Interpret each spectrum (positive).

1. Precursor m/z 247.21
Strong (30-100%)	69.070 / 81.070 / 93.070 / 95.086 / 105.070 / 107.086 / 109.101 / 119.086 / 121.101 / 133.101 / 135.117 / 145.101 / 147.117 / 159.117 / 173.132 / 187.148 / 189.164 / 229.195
Formula: undetermined. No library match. Observed at 6.9 min.

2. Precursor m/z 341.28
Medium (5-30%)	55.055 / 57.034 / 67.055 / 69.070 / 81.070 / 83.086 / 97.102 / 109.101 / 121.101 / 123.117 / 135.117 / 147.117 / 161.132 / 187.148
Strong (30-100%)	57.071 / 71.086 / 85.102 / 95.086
Fragments with one fitting formula: 161.132 C12H17+, 123.117 C9H15+, 109.101 C8H13+, 97.102 C7H13+, 95.086 C7H11+, 85.102 C6H13+, 83.086 C6H11+, 81.070 C6H9+, 71.086 C5H11+, 69.070 C5H9+, 67.055 C5H7+, 57.071 C4H9+, 57.034 C3H5O+, 55.055 C4H7+. Formula: undetermined. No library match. Observed at 6.8 min.

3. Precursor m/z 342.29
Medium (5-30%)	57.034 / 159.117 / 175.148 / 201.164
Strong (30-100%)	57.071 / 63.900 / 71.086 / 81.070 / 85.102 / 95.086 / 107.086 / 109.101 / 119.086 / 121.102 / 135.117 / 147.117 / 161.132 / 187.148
Fragments with one fitting formula: 161.132 C12H17+, 119.086 C9H11+, 109.101 C8H13+, 107.086 C8H11+, 95.086 C7H11+, 85.102 C6H13+, 81.070 C6H9+, 71.086 C5H11+, 57.071 C4H9+, 57.034 C3H5O+. Formula: undetermined. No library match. Observed at 6.8 min.

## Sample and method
Source: Euphorbiaceae
Acquired on: Q-Exactive Plus
Study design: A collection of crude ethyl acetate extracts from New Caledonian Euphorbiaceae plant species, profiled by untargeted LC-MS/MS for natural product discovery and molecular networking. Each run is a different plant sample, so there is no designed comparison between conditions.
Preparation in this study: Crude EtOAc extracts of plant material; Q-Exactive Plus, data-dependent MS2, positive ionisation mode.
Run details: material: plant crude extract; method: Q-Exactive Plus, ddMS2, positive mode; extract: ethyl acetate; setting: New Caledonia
Title: New Caledonian Euphorbiaceae part1
Tags: euphorbiaceae, new-caledonia
MassIVE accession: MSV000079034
